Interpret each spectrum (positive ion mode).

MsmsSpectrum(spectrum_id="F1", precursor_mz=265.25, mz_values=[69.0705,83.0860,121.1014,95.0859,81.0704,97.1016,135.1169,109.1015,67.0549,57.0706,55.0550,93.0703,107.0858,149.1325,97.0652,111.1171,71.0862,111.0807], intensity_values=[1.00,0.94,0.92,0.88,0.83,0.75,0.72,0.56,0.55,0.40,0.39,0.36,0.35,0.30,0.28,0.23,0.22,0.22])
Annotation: Small ions: 71.0862 C5H11+. Formula: undetermined. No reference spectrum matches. tR 368 s.

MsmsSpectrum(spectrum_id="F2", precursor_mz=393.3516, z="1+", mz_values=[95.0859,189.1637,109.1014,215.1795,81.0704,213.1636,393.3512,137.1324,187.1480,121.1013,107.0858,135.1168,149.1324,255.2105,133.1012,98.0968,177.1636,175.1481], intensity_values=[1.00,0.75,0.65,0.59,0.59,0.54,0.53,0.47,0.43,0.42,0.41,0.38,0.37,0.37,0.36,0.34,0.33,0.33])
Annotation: Small ions: 149.1324 C11H17+, 137.1324 C10H17+, 135.1168 C10H15+, 133.1012 C10H13+, 109.1014 C8H13+, 107.0858 C8H11+, 98.0968 C6H12N+, 95.0859 C7H11+, 81.0704 C6H9+. Formula: undetermined. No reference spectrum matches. tR 372 s.

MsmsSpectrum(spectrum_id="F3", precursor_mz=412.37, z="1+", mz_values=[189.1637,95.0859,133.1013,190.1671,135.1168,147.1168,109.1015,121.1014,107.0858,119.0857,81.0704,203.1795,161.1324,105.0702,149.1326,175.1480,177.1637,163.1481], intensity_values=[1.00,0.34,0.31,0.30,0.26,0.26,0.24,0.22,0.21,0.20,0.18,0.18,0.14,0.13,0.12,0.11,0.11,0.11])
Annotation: Small ions: 163.1481 C12H19+, 161.1324 C12H17+, 149.1326 C11H17+, 147.1168 C11H15+, 135.1168 C10H15+, 133.1013 C10H13+, 119.0857 C9H11+, 109.1015 C8H13+, 107.0858 C8H11+, 105.0702 C8H9+, 95.0859 C7H11+, 81.0704 C6H9+. Formula: undetermined. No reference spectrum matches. tR 372 s.

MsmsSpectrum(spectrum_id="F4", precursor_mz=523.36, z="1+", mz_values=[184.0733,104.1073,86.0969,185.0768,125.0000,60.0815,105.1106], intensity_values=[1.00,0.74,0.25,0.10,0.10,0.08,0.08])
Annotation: Composition C26H53NO7P+; not identified further. The selected precursor is its M+1 isotope peak. Estimated probability 0.98. tR 373 s.

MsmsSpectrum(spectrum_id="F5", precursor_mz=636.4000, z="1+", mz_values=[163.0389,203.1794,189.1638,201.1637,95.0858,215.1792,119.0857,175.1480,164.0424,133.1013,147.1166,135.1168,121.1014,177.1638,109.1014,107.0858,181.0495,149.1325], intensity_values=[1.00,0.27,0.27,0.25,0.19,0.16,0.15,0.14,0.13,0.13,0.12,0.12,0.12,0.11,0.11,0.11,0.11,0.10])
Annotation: Small ions: 149.1325 C11H17+, 147.1166 C11H15+, 135.1168 C10H15+, 133.1013 C10H13+, 119.0857 C9H11+, 109.1014 C8H13+, 107.0858 C8H11+, 95.0858 C7H11+. Formula: undetermined. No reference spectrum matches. tR 373 s.

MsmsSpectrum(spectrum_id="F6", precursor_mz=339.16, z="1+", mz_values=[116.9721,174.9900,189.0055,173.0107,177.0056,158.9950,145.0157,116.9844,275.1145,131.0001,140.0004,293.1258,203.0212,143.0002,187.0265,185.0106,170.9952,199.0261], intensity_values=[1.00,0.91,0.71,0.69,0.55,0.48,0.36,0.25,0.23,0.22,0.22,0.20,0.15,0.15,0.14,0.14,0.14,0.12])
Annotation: Formula: undetermined. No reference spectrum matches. tR 374 s.

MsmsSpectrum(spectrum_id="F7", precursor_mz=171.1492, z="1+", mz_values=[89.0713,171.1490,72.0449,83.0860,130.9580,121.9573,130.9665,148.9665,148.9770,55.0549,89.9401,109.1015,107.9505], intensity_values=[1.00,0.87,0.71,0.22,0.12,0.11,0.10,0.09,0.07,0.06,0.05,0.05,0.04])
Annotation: Small ions: 89.0713 C3H9N2O+, 83.0860 C6H11+, 72.0449 C3H6NO+. Formula: undetermined. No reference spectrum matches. tR 374 s.

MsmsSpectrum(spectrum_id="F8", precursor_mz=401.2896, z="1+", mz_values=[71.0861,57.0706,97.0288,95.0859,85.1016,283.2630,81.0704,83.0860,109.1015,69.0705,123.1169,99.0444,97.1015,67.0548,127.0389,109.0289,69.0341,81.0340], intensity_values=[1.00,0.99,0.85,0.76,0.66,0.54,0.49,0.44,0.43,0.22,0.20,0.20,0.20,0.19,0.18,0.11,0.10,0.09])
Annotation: Small ions: 127.0389 C6H7O3+, 123.1169 C9H15+, 109.1015 C8H13+, 109.0289 C6H5O2+, 99.0444 C5H7O2+, 97.1015 C7H13+, 97.0288 C5H5O2+, 95.0859 C7H11+, 85.1016 C6H13+, 83.0860 C6H11+, 81.0704 C6H9+, 81.0340 C5H5O+, 71.0861 C5H11+, 69.0705 C5H9+, 69.0341 C4H5O+, 67.0548 C5H7+. Formula: undetermined. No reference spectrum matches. tR 375 s.

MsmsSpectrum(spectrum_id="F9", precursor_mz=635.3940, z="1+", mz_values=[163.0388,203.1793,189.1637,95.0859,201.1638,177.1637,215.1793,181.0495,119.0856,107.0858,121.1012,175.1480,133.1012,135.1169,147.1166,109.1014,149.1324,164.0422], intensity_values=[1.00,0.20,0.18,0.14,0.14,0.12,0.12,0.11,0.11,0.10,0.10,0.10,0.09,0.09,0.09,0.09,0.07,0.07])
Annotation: Small ions: 149.1324 C11H17+, 147.1166 C11H15+, 135.1169 C10H15+, 133.1012 C10H13+, 119.0856 C9H11+, 109.1014 C8H13+, 107.0858 C8H11+, 95.0859 C7H11+. Formula: undetermined. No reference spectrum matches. tR 376 s.

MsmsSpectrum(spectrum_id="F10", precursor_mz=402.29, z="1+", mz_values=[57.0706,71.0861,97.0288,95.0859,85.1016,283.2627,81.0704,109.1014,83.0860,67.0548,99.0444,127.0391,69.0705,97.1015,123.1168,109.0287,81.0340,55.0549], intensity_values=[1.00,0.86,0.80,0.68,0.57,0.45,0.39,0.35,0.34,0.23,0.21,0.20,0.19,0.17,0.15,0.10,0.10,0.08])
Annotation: Small ions: 127.0391 C6H7O3+, 123.1168 C9H15+, 109.1014 C8H13+, 109.0287 C6H5O2+, 99.0444 C5H7O2+, 97.1015 C7H13+, 97.0288 C5H5O2+, 95.0859 C7H11+, 85.1016 C6H13+, 83.0860 C6H11+, 81.0704 C6H9+, 81.0340 C5H5O+, 71.0861 C5H11+, 69.0705 C5H9+, 67.0548 C5H7+. Formula: undetermined. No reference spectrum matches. tR 376 s.

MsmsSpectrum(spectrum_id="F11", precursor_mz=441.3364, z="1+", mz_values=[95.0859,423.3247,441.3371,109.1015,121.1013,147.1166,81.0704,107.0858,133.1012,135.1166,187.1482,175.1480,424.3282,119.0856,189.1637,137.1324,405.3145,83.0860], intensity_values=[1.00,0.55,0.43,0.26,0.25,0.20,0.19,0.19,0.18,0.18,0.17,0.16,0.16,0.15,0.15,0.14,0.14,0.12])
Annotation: Small ions: 147.1166 C11H15+, 137.1324 C10H17+, 135.1166 C10H15+, 133.1012 C10H13+, 119.0856 C9H11+, 109.1015 C8H13+, 107.0858 C8H11+, 95.0859 C7H11+, 83.0860 C6H11+, 81.0704 C6H9+. Formula: undetermined. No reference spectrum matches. tR 377 s.

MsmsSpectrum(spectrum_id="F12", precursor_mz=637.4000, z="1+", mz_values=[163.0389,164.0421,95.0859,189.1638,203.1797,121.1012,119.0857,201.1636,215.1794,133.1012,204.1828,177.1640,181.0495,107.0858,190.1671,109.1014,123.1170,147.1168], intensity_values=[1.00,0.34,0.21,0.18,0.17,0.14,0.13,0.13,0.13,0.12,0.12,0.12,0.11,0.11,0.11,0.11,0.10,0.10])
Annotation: Best ion formula, uncertain: C39H55O7+. The selected precursor is its M+2 isotope peak. Estimated probability 0.65. tR 378 s.

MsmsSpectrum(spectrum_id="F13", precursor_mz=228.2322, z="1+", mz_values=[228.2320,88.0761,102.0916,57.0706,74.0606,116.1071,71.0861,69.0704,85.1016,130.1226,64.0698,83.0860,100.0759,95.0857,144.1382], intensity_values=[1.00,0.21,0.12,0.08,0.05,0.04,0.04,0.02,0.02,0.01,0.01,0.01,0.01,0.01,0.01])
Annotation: Small ions: 130.1226 C7H16NO+, 116.1071 C6H14NO+, 102.0916 C5H12NO+, 100.0759 C5H10NO+, 88.0761 C4H10NO+, 85.1016 C6H13+, 83.0860 C6H11+, 74.0606 C3H8NO+, 71.0861 C5H11+, 69.0704 C5H9+. Formula: undetermined. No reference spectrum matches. tR 378 s.

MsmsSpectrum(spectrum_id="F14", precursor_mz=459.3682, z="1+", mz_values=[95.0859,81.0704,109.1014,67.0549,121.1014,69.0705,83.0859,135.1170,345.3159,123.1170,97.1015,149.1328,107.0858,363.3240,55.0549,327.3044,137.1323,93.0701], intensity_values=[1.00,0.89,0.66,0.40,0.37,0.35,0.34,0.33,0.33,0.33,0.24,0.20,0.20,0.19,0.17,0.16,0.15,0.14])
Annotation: Small ions: 149.1328 C11H17+, 137.1323 C10H17+, 135.1170 C10H15+, 123.1170 C9H15+, 109.1014 C8H13+, 107.0858 C8H11+, 97.1015 C7H13+, 95.0859 C7H11+, 93.0701 C7H9+, 83.0859 C6H11+, 81.0704 C6H9+, 69.0705 C5H9+. Formula: undetermined. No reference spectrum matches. tR 378 s.

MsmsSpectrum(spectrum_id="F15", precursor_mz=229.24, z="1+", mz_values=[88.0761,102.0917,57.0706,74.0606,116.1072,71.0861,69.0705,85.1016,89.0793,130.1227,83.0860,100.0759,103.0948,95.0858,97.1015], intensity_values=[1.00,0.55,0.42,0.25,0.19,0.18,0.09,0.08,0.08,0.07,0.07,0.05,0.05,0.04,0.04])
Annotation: Formula: undetermined. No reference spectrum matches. tR 379 s.

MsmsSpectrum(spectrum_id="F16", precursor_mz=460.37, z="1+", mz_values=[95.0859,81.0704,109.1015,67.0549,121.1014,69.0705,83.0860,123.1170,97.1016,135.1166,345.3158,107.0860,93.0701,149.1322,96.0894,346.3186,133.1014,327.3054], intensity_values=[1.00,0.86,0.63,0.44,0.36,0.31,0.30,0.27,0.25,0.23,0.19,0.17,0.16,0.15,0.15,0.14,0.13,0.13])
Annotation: Small ions: 149.1322 C11H17+, 135.1166 C10H15+, 133.1014 C10H13+, 123.1170 C9H15+, 109.1015 C8H13+, 107.0860 C8H11+, 97.1016 C7H13+, 95.0859 C7H11+, 93.0701 C7H9+, 83.0860 C6H11+, 81.0704 C6H9+, 69.0705 C5H9+. Formula: undetermined. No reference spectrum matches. tR 379 s.

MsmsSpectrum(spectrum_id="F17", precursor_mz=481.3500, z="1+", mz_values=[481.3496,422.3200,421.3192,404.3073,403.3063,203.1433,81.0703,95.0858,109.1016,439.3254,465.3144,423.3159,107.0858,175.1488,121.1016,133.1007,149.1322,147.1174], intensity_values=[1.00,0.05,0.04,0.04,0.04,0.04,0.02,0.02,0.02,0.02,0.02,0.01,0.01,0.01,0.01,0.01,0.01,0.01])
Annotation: Small ions: 147.1174 C11H15+, 109.1016 C8H13+, 107.0858 C8H11+, 95.0858 C7H11+, 81.0703 C6H9+. Formula: undetermined. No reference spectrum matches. tR 379 s.

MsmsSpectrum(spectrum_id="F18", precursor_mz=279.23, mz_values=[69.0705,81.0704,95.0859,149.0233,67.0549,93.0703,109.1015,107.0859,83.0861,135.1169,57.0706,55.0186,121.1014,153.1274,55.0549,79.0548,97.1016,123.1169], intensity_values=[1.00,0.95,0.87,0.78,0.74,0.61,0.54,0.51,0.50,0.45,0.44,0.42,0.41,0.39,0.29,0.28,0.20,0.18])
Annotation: Small ions: 153.1274 C10H17O+, 135.1169 C10H15+, 123.1169 C9H15+, 97.1016 C7H13+, 83.0861 C6H11+, 79.0548 C6H7+. Formula: undetermined. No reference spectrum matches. tR 379 s.

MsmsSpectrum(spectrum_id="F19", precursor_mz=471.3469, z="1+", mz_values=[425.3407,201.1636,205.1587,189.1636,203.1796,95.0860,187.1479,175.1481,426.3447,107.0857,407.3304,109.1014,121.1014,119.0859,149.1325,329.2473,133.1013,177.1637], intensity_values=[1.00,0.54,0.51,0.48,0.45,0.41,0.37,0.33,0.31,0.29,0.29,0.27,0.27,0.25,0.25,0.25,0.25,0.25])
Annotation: Small ions: 149.1325 C11H17+, 133.1013 C10H13+, 119.0859 C9H11+, 109.1014 C8H13+, 107.0857 C8H11+, 95.0860 C7H11+. Formula: undetermined. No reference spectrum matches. tR 379 s.

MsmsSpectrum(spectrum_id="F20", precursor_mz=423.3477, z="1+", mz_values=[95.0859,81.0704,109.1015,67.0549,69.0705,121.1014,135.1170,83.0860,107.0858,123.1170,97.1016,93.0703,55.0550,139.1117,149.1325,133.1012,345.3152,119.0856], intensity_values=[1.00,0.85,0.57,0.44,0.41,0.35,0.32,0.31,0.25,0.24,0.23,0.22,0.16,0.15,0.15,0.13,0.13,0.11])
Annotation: Small ions: 149.1325 C11H17+, 139.1117 C9H15O+, 135.1170 C10H15+, 133.1012 C10H13+, 123.1170 C9H15+, 119.0856 C9H11+, 109.1015 C8H13+, 107.0858 C8H11+, 97.1016 C7H13+, 95.0859 C7H11+, 93.0703 C7H9+, 83.0860 C6H11+, 81.0704 C6H9+. Formula: undetermined. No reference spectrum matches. tR 379 s.

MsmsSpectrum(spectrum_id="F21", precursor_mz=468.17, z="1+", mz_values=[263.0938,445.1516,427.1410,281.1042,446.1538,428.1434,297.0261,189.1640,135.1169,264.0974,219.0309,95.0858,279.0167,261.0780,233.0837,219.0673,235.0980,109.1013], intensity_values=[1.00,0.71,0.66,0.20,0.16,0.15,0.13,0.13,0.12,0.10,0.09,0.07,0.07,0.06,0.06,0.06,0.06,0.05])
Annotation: Small ions: 135.1169 C10H15+, 109.1013 C8H13+, 95.0858 C7H11+. Formula: undetermined. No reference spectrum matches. tR 381 s.

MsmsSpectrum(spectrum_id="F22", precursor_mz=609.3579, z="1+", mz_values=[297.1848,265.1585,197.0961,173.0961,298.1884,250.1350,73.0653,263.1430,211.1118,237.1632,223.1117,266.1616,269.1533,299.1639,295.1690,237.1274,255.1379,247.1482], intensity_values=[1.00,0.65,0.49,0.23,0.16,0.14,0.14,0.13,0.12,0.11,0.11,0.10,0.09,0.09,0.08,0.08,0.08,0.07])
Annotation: Small ions: 73.0653 C4H9O+. Formula: undetermined. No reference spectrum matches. tR 382 s.

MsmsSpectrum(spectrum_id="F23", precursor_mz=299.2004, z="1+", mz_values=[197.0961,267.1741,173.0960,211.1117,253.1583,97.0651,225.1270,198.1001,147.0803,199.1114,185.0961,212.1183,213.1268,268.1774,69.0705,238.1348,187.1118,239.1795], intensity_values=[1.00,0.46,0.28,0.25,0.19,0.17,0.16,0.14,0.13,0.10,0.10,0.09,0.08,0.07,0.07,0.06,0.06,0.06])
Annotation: Small ions: 173.0960 C12H13O+, 147.0803 C10H11O+, 97.0651 C6H9O+, 69.0705 C5H9+. Formula: undetermined. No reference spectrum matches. tR 382 s.

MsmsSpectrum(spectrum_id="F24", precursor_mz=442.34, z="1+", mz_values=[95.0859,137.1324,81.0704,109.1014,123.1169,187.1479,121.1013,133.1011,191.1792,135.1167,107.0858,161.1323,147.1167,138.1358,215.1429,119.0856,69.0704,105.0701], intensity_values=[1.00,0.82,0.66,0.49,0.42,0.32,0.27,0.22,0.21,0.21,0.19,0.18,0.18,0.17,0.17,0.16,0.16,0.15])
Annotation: Likely formula C29H44O3 ([M+H]+, ion C29H45O3+). The selected precursor is its M+1 isotope peak. Estimated probability 0.76. tR 383 s.

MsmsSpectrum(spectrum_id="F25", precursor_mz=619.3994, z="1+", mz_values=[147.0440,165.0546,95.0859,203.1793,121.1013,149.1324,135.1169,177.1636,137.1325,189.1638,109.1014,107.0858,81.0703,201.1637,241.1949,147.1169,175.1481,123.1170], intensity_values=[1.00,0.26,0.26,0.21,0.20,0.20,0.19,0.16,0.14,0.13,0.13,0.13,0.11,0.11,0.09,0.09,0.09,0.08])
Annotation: Small ions: 149.1324 C11H17+, 147.1169 C11H15+, 137.1325 C10H17+, 135.1169 C10H15+, 123.1170 C9H15+, 109.1014 C8H13+, 107.0858 C8H11+, 95.0859 C7H11+, 81.0703 C6H9+. Formula: undetermined. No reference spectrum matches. tR 383 s.

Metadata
Species: Euphorbiaceae
Instrument: Q-Exactive Plus
Preparation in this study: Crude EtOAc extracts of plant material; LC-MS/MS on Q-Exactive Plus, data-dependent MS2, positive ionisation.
Material: plant crude extract
Method: Q-Exactive Plus, ddMS2, positive mode
Setting: New Caledonia
Extract: ethyl acetate
Dataset: New Caledonian Euphorbiaceae part2
